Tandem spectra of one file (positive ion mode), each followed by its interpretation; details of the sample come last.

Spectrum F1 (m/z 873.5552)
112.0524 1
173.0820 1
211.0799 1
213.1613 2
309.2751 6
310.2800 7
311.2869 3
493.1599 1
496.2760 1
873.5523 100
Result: Best ion formula, uncertain: C44H82NaO15+. This ion alone may not settle the call. Eluted at 10.1 min.

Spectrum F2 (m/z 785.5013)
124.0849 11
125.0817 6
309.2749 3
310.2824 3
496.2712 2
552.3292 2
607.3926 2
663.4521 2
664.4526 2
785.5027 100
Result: By mass alone: 125.0817 C5H9N4+. Eluted at 10.1 min.

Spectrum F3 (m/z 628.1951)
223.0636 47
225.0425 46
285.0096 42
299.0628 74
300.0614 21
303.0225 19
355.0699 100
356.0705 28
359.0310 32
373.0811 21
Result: Reads as siloxane background ion. Estimated probability 0.95. Eluted at 10.1 min.

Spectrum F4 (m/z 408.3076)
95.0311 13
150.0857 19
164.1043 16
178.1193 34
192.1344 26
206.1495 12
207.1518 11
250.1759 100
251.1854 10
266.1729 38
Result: Unknown. Eluted at 10.3 min.

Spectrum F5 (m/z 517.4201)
131.0895 11
132.1008 100 C6H14NO2+
133.1046 22
147.1154 18 C11H15+
149.1313 10 C11H17+
173.1310 33 C13H17+
175.1485 33
228.1964 21
309.2765 39 C20H37O2+
515.3885 22
Result: Best ion formula, uncertain: C28H57N2O6+. Estimated probability 0.58. Eluted at 10.4 min.
Ranked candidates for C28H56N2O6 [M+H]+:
  0.14 CCCCCCCCCCC1COCCN2CCOCCOCCN(CCOCCOCC2)CCO1
  0.03 CCCCCCC(CCCCCCCCC(=O)OC)OC(=O)OCCN(CCO)CCN(CC)CC
  0.83 none of these

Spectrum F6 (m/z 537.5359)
152.0801 2
153.0768 1
256.2646 1
281.2938 19 C18H37N2+
282.2790 100 C18H36NO+
283.2814 23
284.2892 3
299.3037 14 C18H39N2O+
300.3096 6
537.5348 3 C34H69N2O2+ precursor
Result: [M+H]+ of C34H68N2O2; a weak lead is N-[2-(hexadecanoylamino)ethyl]hexadecanamide, CCCCCCCCCCCCCCCC(=O)NCCNC(=O)CCCCCCCCCCCCCCC or something close to it. Estimated probability 0.68. Eluted at 10.4 min.
Ranked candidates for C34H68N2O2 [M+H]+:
  0.68 N-[2-(hexadecanoylamino)ethyl]hexadecanamide, CCCCCCCCCCCCCCCC(=O)NCCNC(=O)CCCCCCCCCCCCCCC
  0.32 none of these

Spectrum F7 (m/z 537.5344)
109.0948 1
281.2949 17 C18H37N2+
282.2780 100 C18H36NO+
283.2815 27
284.2854 2
299.3037 16 C18H39N2O+
300.3064 4
Result: [M+H]+ of C34H68N2O2; a weak lead is N-[2-(hexadecanoylamino)ethyl]hexadecanamide, CCCCCCCCCCCCCCCC(=O)NCCNC(=O)CCCCCCCCCCCCCCC or something close to it. Estimated probability 0.68. Eluted at 10.4 min.
Ranked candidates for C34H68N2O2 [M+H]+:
  0.68 N-[2-(hexadecanoylamino)ethyl]hexadecanamide, CCCCCCCCCCCCCCCC(=O)NCCNC(=O)CCCCCCCCCCCCCCC
  0.32 none of these

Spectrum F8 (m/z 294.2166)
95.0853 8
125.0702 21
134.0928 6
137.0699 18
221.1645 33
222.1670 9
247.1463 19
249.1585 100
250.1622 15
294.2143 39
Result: Precursor loses C2H7N to 249.1585. By mass alone: 125.0702 C6H9N2O+, 95.0853 C7H11+. Candidate ion formulas, none certain: C16H28N3O2+ (score 0.15, explains 42%). Eluted at 10.5 min.

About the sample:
Acquired on: maXis
Study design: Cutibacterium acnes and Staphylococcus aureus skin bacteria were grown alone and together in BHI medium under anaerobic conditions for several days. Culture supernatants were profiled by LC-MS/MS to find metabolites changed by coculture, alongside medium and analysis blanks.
Run details: medium: BHI broth, anaerobic; extract: methanol-water (4:1); time: day 8; run type: medium control
Title: C.acnes and S.aureus BHI coculture
Keywords: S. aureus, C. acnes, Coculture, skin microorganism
